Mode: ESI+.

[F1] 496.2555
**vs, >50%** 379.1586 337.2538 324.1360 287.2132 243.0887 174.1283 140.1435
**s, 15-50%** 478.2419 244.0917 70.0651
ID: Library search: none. Formula: undetermined. Small ions: 174.1283 C12H16N+, 140.1435 C9H18N+, 70.0651 C4H8N+. Possible markers: 70.0651 (proline immonium). It comes off at 7.3 min.

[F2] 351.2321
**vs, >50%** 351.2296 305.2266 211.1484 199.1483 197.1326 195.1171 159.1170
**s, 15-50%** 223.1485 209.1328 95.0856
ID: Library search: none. Formula: undetermined. Losses from the precursor: CH2O2 to 305.2266. Small ions: 159.1170 C12H15+, 95.0856 C7H11+. It comes off at 7.1 min.

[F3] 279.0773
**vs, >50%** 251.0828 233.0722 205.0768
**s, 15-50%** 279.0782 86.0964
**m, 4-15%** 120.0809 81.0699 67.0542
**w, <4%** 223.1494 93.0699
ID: Ion C16H11N2O3+, likely [M+H]+ of C16H10N2O3; structure open. It comes off at 7.2 min.

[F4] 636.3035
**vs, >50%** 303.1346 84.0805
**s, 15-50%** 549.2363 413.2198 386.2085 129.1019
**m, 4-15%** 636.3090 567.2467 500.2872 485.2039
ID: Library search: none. Formula: undetermined. Small ions: 84.0805 C5H10N+. Possible markers: 84.0805 (lysine or pipecolate immonium). It comes off at 7.2 min.

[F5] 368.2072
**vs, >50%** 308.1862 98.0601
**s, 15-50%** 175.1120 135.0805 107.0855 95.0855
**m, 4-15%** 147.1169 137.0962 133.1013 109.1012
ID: Ion C19H30NO6+, likely [M+H]+ of C19H29NO6; structure open. It comes off at 7.1 min.
Annotated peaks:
  308.1862: C17H26NO4+
  175.1120: C12H15O+
  147.1169: C11H15+
  137.0962: C9H13O+
  135.0805: C9H11O+
  133.1013: C10H13+
  109.1012: C8H13+
  107.0855: C8H11+
  98.0601: C5H8NO+
  95.0855: C7H11+
Candidates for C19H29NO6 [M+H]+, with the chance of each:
  CC(=O)OC(C)C=CC(=O)NC1CC(C)C(CC=C(C)C(=O)O)OC1C (in silico), p=0.14
  not listed, p=0.86

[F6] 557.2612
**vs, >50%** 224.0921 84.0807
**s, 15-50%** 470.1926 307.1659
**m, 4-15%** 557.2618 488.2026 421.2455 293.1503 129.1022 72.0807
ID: Ion C28H37N4O8+, likely [M+H]+ of C28H36N4O8; structure open. It comes off at 7.1 min.
Annotated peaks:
  557.2618: C28H37N4O8+ (precursor)
  488.2026: C24H30N3O8+
  470.1926: C24H28N3O7+
  421.2455: C21H33N4O5+
  307.1659: C16H23N2O4+
  293.1503: C15H21N2O4+
  224.0921: C11H14NO4+
  129.1022: C6H13N2O+
  84.0807: C5H10N+
  72.0807: C4H10N+

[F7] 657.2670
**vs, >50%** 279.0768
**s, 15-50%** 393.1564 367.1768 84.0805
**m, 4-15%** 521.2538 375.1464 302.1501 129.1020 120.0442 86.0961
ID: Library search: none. Formula: undetermined. Small ions: 129.1020 C6H13N2O+, 86.0961 C5H12N+, 84.0805 C5H10N+. Possible markers: 84.0805 (lysine or pipecolate immonium). It comes off at 7.1 min.

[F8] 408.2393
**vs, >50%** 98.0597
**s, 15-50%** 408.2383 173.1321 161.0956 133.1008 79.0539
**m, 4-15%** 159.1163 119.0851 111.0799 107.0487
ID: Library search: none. Formula candidates: C22H34NO6+ 0.63. If C22H34NO6+: fragment formulas: 173.1321 C13H17+, 161.0956 C11H13O+, 159.1163 C12H15+, 133.1008 C10H13+, 119.0851 C9H11+, 111.0799 C7H11O+, 107.0487 C7H7O+, 79.0539 C6H7+. It comes off at 7.2 min.

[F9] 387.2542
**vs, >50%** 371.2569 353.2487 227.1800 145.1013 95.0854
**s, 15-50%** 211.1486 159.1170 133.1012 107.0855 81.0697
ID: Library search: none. Formula: undetermined. Small ions: 159.1170 C12H15+, 145.1013 C11H13+, 133.1012 C10H13+, 107.0855 C8H11+, 95.0854 C7H11+, 81.0697 C6H9+. It comes off at 7.2 min.

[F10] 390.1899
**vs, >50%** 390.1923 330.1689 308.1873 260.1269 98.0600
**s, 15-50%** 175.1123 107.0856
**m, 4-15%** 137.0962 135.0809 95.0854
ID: Ion formula probably C21H28NO6+. It comes off at 7.1 min.

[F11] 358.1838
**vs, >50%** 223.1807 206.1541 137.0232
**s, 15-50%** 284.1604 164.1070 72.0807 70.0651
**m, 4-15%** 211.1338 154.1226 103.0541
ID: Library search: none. Formula: undetermined. Small ions: 164.1070 C10H14NO+, 154.1226 C9H16NO+, 103.0541 C8H7+, 72.0807 C4H10N+, 70.0651 C4H8N+. Possible markers: 70.0651 (proline immonium). It comes off at 7.3 min.

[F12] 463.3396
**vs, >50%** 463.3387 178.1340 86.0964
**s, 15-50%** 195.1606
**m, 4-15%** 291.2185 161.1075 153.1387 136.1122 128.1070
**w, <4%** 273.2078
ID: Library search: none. Formula candidates: C24H43N6O3+ 0.45. Small ions: 161.1075 C10H13N2+, 153.1387 C9H17N2+, 136.1122 C9H14N+, 128.1070 C7H14NO+, 86.0964 C5H12N+. Possible markers: 86.0964 (leucine or isoleucine immonium). It comes off at 7.1 min.

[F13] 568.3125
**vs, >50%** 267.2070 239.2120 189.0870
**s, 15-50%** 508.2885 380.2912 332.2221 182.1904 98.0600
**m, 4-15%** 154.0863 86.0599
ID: Ion formula probably C29H46NO10+. This scan alone may not settle the call. Much of the strong signal is not assigned to this ion. It comes off at 7.2 min.

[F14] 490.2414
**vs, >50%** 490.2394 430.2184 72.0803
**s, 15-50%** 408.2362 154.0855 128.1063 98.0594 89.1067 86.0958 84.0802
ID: Ion formula probably C24H37NNaO8+. It comes off at 7.3 min.
Annotated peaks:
  490.2394: C24H37NNaO8+ (precursor)
  408.2362: C20H35NNaO6+
  154.0855: C8H12NO2+
  128.1063: C7H14NO+
  98.0594: C5H8NO+
  86.0958: C5H12N+
  84.0802: C5H10N+
  72.0803: C4H10N+

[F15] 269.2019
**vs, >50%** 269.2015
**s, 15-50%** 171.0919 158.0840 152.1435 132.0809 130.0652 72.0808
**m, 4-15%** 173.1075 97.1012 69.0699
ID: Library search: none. Formula candidates: C18H25N2+ 0.57. If right, neutral C18H24N2, [M+H]+. If C18H25N2+: fragment formulas: 173.1075 C11H13N2+, 171.0919 C11H11N2+, 152.1435 C10H18N+, 132.0809 C9H10N+, 130.0652 C9H8N+, 97.1012 C7H13+, 72.0808 C4H10N+, 69.0699 C5H9+. It comes off at 7.1 min.

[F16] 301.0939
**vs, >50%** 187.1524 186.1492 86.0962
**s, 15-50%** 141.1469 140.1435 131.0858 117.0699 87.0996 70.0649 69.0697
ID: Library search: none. Formula: undetermined. Small ions: 131.0858 C10H11+, 117.0699 C9H9+, 86.0962 C5H12N+, 70.0649 C4H8N+, 69.0697 C5H9+. Possible markers: 86.0962 (leucine or isoleucine immonium), 70.0649 (proline immonium). It comes off at 7.1 min.

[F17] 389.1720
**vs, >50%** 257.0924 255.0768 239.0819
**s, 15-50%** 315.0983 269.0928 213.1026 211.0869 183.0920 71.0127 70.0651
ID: Reads as metal adduct ion. It comes off at 7.1 min.

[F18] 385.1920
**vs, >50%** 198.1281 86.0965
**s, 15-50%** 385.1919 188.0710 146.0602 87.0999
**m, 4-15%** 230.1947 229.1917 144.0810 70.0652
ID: Ion C25H25N2O2+, likely [M+H]+ of C25H24N2O2; structure open. Likely class: Indoles and derivatives. It comes off at 7.1 min.
Annotated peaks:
  385.1919: C25H25N2O2+ (precursor)
  198.1281: C14H16N+
  188.0710: C11H10NO2+
  146.0602: C9H8NO+
  144.0810: C10H10N+
  86.0965: C5H12N+
  70.0652: C4H8N+
Candidates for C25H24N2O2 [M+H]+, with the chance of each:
  2-(dibenzylamino)-3-(1H-indol-3-yl)propanoic acid, O=C(O)C(Cc1c[nH]c2ccccc12)N(Cc1ccccc1)Cc1ccccc1, p=0.38
  not listed, p=0.62

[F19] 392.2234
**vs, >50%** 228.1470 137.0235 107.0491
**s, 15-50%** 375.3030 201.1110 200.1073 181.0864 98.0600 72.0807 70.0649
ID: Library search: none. Formula: undetermined. Small ions: 107.0491 C7H7O+, 98.0600 C5H8NO+, 72.0807 C4H10N+, 70.0649 C4H8N+. Possible markers: 70.0649 (proline immonium). It comes off at 7.1 min.

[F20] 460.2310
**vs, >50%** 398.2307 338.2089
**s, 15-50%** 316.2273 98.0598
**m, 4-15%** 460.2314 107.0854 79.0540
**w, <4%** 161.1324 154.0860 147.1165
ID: Ion formula probably C23H35NNaO7+. It comes off at 7.2 min.
Annotated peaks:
  460.2314: C23H35NNaO7+ (precursor)
  398.2307: C22H33NNaO4+
  338.2089: C20H29NNaO2+
  316.2273: C20H30NO2+
  107.0854: C8H11+
  98.0598: C5H8NO+
  79.0540: C6H7+

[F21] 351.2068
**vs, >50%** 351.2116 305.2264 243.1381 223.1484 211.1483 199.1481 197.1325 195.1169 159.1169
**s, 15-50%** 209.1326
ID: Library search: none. Formula: undetermined. Small ions: 159.1169 C12H15+. It comes off at 7.1 min.

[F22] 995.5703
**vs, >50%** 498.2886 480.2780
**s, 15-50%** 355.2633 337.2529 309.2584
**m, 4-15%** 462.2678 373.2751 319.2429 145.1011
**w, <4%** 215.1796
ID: Ion formula probably C52H87N2O12S2+. This ion alone may not settle the call. It comes off at 7.2 min.
Annotated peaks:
  498.2886: C26H44NO6S+
  480.2780: C26H42NO5S+
  462.2678: C26H40NO4S+
  373.2751: C24H37O3+
  355.2633: C24H35O2+
  319.2429: C24H31+
  309.2584: C23H33+
  145.1011: C11H13+

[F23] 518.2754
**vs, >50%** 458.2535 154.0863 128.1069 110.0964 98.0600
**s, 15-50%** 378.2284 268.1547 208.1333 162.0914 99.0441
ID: [M+H-H2O]+ of C28H41NO9; a weak lead is Thailanstatin A, CC(=O)OC(C)C=CC(=O)NC1CC(C)C(CC=C(C)C=CC2OC(CC(=O)O)CC3(CO3)C2O)OC1C or something close to it. It comes off at 7.2 min.
Annotated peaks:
  458.2535: C26H36NO6+
  378.2284: C21H32NO5+
  268.1547: C14H22NO4+
  208.1333: C12H18NO2+
  162.0914: C10H12NO+
  154.0863: C8H12NO2+
  128.1069: C7H14NO+
  110.0964: C7H12N+
  99.0441: C5H7O2+
  98.0600: C5H8NO+
Candidates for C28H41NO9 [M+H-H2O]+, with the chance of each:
  Thailanstatin A, CC(=O)OC(C)C=CC(=O)NC1CC(C)C(CC=C(C)C=CC2OC(CC(=O)O)CC3(CO3)C2O)OC1C, p=0.37
  CC(=O)OC(C)C=CC(=O)NC1CC(C)C(CC=C(C)C=CC2CC3(CO3)CC(O)(CC(=O)O)O2)OC1C, p=0.06
  not listed, p=0.57

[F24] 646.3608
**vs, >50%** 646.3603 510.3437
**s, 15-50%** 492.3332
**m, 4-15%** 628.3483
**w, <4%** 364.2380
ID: Ion C36H48N5O6+, likely [M+H]+ of C36H47N5O6; structure open. This scan alone may not settle the call. It comes off at 7.2 min.
Annotated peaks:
  646.3603: C36H48N5O6+ (precursor)
  628.3483: C36H46N5O5+
  510.3437: C29H44N5O3+

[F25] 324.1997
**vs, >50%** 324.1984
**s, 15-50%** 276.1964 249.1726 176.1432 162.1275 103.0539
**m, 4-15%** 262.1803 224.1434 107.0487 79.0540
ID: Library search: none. Formula candidates: C18H30NO2S+ 0.85. If right, neutral C18H29NO2S, [M+H]+. If C18H30NO2S+: fragment formulas: 276.1964 C17H26NO2+, 262.1803 C16H24NO2+, 224.1434 C16H18N+, 176.1432 C12H18N+, 162.1275 C11H16N+, 107.0487 C7H7O+, 103.0539 C8H7+, 79.0540 C6H7+. Losses from the precursor: CH4S to 276.1964. It comes off at 7.1 min.

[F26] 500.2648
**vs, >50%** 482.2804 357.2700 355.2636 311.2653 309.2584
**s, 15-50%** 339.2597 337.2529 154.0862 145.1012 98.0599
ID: Composition C28H38NO7+; not identified further. This scan alone may not settle the call. It comes off at 7.2 min.
Annotated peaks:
  355.2636: C24H35O2+
  337.2529: C24H33O+
  309.2584: C23H33+
  154.0862: C8H12NO2+
  145.1012: C11H13+
  98.0599: C5H8NO+

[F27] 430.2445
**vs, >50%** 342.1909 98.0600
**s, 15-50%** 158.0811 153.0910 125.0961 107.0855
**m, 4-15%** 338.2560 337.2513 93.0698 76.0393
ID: Ion formula probably C21H36NO8+. The call may need more than this one scan. It comes off at 7.1 min.
Annotated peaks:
  342.1909: C17H28NO6+
  158.0811: C7H12NO3+
  153.0910: C9H13O2+
  125.0961: C8H13O+
  107.0855: C8H11+
  93.0698: C7H9+

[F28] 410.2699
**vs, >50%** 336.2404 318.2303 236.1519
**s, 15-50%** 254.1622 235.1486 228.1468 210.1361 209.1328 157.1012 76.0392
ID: Ion formula probably C26H36NO3+. This scan alone may not settle the call. Much of the strong signal is not assigned to this ion. It comes off at 7.3 min.

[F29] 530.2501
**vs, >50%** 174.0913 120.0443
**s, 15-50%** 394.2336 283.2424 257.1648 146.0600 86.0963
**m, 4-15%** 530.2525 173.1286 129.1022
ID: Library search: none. Formula candidates: C27H36N3O8+ 0.70. If right, neutral C27H35N3O8, [M+H]+. If C27H36N3O8+: main product ions: 394.2336 C20H32N3O5+, 283.2424 C21H31+, 257.1648 C16H21N2O+, 174.0913 C11H12NO+, 173.1286 C8H17N2O2+, 146.0600 C9H8NO+, 129.1022 C6H13N2O+, 120.0443 C7H6NO+, 86.0963 C5H12N+. It comes off at 7.1 min.

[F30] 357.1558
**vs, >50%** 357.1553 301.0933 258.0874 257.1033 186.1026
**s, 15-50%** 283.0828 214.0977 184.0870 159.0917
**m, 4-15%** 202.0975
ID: Ion C18H21N4O4+, likely [M+H]+ of C18H20N4O4; structure open. It comes off at 7.1 min.
Annotated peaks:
  357.1553: C18H21N4O4+ (precursor)
  301.0933: C14H13N4O4+
  283.0828: C14H11N4O3+
  258.0874: C13H12N3O3+
  257.1033: C13H13N4O2+
  214.0977: C12H12N3O+
  202.0975: C11H12N3O+
  186.1026: C11H12N3+
  184.0870: C11H10N3+
  159.0917: C10H11N2+
Candidates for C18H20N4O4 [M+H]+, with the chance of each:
  CCCCOC(=O)Cn1c2nc(=O)[nH]c(=O)c-2nc2cc(C)c(C)cc21 (in silico), p=0.14
  not listed, p=0.86

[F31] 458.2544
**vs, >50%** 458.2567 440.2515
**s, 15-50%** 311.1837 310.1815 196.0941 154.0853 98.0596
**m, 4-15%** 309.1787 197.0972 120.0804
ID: Ion formula probably C26H36NO6+. May be an in-source fragment. It comes off at 7.2 min.

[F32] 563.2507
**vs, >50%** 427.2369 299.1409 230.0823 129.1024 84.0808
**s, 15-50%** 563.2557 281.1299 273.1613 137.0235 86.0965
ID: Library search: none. Formula: undetermined. Small ions: 129.1024 C6H13N2O+, 86.0965 C5H12N+, 84.0808 C5H10N+. Possible markers: 86.0965 (leucine or isoleucine immonium), 84.0808 (lysine or pipecolate immonium). It comes off at 7.1 min.

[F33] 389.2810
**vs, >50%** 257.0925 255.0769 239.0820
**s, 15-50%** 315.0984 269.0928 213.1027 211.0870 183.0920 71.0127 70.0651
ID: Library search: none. Formula: undetermined. Small ions: 71.0127 C3H3O2+, 70.0651 C4H8N+. Possible markers: 70.0651 (proline immonium). It comes off at 7.1 min.

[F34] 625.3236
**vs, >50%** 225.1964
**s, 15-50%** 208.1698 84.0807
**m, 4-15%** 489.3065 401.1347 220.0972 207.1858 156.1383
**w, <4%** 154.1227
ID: Ion formula probably C33H45N4O8+. It comes off at 7.3 min.
Annotated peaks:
  489.3065: C26H41N4O5+
  401.1347: C20H21N2O7+
  225.1964: C13H25N2O+
  220.0972: C12H14NO3+
  208.1698: C13H22NO+
  207.1858: C13H23N2+
  156.1383: C9H18NO+
  84.0807: C5H10N+

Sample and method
Organism: Burkholderia
Mass spectrometer: Orbitrap ID-X
Preparation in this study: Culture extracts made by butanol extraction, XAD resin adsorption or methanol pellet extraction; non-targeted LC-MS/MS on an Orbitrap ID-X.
Medium: 2S4G
Method: Orbitrap ID-X LC-MS/MS
Extract: butanol
Dataset: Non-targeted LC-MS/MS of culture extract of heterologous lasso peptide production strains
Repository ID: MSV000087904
